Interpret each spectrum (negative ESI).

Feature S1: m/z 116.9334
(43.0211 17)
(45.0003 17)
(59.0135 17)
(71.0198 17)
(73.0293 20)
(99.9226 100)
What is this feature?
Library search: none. No formula scored well. Elutes at 190 s.

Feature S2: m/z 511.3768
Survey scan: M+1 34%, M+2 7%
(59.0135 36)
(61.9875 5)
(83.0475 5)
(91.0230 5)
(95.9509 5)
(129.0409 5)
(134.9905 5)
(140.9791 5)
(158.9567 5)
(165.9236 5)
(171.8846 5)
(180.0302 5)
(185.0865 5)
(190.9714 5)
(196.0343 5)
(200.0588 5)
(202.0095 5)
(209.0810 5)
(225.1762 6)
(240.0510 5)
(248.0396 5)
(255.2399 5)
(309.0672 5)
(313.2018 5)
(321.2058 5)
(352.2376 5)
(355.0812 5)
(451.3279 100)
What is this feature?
Assigned ions: 451.3279 C30H43O3-, 59.0135 C2H3O2-. Ion formula probably C33H51O4-. (p = 0.64). Elutes at 190 s.

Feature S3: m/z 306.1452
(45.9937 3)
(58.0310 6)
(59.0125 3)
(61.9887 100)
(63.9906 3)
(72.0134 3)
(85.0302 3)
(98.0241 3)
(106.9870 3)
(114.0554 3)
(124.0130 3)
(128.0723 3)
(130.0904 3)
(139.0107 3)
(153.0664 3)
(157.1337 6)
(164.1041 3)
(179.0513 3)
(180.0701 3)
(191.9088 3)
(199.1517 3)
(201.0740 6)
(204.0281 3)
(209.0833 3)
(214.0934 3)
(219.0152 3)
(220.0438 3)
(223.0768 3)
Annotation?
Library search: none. Formula candidates: C13H25NO5P-, score 0.52; C15H20N3O4-, score 0.45. Low-mass fragments fit 58.0310 C2H4NO-. Elutes at 192 s.

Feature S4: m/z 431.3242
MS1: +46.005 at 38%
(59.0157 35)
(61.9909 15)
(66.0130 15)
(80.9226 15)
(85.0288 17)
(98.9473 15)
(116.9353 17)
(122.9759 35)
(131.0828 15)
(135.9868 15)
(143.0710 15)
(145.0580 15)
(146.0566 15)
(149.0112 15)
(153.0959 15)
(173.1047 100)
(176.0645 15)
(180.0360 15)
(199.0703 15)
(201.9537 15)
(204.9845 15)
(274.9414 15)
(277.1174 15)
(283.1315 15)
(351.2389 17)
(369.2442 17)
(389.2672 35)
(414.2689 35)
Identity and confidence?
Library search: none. No formula scored well. Low-mass fragments fit 131.0828 C5H11N2O2-, 59.0157 C2H3O2-. Elutes at 189 s.

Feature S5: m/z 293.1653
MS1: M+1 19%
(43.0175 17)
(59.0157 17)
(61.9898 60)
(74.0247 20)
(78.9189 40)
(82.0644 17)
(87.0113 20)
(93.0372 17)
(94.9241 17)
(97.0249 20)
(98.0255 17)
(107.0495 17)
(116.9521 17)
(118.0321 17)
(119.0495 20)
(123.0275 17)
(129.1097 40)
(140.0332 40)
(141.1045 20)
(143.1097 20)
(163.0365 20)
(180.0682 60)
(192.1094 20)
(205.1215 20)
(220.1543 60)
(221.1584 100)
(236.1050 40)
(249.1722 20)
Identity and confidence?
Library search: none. No formula scored well. Low-mass fragments fit 74.0247 C2H4NO2-, 59.0157 C2H3O2-. Elutes at 192 s.

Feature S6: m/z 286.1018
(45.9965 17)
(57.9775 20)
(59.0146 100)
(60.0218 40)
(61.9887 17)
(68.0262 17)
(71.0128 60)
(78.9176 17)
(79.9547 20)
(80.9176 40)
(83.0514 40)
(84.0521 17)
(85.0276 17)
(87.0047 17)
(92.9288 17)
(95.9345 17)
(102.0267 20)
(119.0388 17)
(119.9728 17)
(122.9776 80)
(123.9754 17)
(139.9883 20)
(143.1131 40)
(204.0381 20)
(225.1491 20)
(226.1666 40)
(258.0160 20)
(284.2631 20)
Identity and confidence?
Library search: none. No formula scored well. Low-mass fragments fit 71.0128 C3H3O2-, 59.0146 C2H3O2-. Elutes at 185 s.

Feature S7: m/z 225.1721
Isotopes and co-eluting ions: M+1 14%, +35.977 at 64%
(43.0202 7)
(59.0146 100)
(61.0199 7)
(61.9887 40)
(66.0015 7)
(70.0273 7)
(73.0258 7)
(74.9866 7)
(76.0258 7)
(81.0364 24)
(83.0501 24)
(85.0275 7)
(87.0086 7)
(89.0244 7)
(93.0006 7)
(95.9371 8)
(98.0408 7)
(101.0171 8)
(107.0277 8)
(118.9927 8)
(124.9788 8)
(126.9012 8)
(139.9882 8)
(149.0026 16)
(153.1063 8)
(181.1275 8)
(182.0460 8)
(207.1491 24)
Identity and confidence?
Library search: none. No formula scored well. Elutes at 188 s.

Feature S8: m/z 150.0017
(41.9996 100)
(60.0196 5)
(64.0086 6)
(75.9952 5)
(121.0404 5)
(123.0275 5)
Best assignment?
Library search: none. Formula candidates: C7H4NOS-, score 0.90. If right, neutral C7H5NOS, [M-H]-. Elutes at 186 s.

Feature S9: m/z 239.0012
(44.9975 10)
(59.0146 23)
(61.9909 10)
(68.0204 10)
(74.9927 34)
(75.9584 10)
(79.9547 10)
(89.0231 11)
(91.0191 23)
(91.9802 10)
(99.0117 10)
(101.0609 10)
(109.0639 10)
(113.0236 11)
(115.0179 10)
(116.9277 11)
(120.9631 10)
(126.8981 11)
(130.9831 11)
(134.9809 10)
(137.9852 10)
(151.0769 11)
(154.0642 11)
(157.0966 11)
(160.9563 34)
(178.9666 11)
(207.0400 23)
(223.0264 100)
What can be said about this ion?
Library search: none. No formula scored well. Precursor loses C6H6 to 160.9563. Low-mass fragments fit 59.0146 C2H3O2-. Elutes at 193 s.

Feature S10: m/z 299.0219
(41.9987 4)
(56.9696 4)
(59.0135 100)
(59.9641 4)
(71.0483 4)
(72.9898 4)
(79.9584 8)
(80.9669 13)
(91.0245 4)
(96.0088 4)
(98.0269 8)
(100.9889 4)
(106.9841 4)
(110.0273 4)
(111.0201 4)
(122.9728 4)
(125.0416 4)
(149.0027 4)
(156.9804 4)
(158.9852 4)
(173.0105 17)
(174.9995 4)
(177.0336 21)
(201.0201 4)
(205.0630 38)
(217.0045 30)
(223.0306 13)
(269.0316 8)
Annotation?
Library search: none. No formula scored well. Low-mass fragments fit 98.0269 C4H4NO2-, 59.0135 C2H3O2-. Elutes at 187 s.

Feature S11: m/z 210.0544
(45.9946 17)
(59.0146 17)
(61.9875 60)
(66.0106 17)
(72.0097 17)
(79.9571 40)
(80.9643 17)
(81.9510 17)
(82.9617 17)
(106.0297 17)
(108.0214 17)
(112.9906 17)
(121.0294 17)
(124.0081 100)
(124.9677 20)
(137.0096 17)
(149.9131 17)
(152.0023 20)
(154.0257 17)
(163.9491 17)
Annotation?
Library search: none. Formula candidates: C5H12N3O4S-, score 0.19. Low-mass fragments fit 72.0097 C2H2NO2-, 59.0146 C2H3O2-. Elutes at 190 s.

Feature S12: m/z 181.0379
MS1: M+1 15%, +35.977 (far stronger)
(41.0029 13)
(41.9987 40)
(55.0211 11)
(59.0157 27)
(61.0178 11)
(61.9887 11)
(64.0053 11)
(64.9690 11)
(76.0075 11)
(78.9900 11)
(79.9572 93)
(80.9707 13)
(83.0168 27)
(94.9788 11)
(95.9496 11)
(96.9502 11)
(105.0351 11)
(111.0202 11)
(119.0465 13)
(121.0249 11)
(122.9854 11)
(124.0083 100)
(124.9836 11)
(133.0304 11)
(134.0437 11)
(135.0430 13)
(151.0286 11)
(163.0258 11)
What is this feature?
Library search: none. No formula scored well. Precursor loses CH2O to 151.0286. Low-mass fragments fit 59.0157 C2H3O2-, 41.0029 C2HO-. Elutes at 191 s.

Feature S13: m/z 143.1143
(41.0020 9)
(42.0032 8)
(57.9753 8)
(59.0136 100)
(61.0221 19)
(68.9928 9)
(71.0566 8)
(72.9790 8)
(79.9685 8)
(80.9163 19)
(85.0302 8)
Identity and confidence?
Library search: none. No formula scored well. Elutes at 186 s.

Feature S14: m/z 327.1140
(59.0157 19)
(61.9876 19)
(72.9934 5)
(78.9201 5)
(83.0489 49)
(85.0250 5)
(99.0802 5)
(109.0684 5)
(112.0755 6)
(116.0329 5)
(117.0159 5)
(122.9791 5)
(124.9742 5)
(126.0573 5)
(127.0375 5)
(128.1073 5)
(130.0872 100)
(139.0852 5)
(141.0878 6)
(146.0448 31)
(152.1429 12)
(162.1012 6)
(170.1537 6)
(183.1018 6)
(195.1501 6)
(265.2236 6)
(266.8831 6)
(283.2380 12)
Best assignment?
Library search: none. No formula scored well. Low-mass fragments fit 109.0684 C7H9O-, 72.9934 C2HO3-, 59.0157 C2H3O2-. The spectrum may be mixed. Elutes at 192 s.

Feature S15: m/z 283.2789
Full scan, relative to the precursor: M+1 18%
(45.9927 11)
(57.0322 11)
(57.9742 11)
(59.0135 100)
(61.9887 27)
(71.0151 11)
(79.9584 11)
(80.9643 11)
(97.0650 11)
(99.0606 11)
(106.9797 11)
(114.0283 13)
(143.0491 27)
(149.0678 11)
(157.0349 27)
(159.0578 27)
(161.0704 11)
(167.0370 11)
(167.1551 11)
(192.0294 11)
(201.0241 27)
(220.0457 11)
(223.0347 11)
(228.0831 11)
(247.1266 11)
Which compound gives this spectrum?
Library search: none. No formula scored well. Low-mass fragments fit 71.0151 C3H3O2-, 59.0135 C2H3O2-. Elutes at 189 s.

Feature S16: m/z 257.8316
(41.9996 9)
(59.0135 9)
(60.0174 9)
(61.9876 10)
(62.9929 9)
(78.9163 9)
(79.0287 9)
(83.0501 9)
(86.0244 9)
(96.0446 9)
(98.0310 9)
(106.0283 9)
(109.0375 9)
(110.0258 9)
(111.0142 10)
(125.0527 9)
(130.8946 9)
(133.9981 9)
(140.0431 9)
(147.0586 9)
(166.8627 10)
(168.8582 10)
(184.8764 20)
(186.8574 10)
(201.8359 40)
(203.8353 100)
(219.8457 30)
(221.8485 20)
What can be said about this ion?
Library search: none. No formula scored well. The spectrum may be mixed. Elutes at 187 s.

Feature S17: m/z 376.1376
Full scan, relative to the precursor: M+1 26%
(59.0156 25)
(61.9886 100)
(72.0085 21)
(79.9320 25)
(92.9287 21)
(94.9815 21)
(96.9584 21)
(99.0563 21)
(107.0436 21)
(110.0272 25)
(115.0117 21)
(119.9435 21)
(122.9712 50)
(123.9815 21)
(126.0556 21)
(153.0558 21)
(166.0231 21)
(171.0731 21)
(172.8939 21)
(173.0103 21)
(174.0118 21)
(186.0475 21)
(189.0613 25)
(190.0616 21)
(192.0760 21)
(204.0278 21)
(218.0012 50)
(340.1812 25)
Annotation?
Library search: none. No formula scored well. Low-mass fragments fit 72.0085 C2H2NO2-, 59.0156 C2H3O2-. Elutes at 190 s.

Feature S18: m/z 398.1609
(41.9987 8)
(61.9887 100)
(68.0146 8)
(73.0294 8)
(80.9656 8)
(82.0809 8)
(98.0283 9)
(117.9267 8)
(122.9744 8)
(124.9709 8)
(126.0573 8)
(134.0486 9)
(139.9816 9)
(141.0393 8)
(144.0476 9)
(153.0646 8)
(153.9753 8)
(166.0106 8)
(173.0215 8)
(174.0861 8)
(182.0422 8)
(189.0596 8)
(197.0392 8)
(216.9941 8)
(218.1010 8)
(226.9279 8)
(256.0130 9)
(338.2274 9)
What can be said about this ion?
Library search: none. No formula scored well. Low-mass fragments fit 73.0294 C3H5O2-, 68.0146 C3H2NO-. Elutes at 187 s.

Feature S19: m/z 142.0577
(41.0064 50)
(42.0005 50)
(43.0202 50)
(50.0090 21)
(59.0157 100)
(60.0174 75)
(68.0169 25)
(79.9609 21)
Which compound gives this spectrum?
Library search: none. No formula scored well. Elutes at 188 s.

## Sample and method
Organism or sample type: Haliotis discus hannai
Instrument: ABI Sciex 5600 TripleTOF
Preparation in this study: Hepatopancreas of three pooled abalones ground in liquid nitrogen, extracted with methanol:acetonitrile:water 2:2:1, dried and reconstituted; HILIC UHPLC (BEH Amide) on TripleTOF 6600, positive and negative mode.
Method: negative ion mode, HILIC
Material: hepatopancreas
Treatment: 31 °C acute heat for 3 hours
Acclimation: 30 °C for 62 days
This injection: chromatography: HILIC; Acquity UPLC BEH Amide (100 x 2.1mm, 1.7µm)
Title: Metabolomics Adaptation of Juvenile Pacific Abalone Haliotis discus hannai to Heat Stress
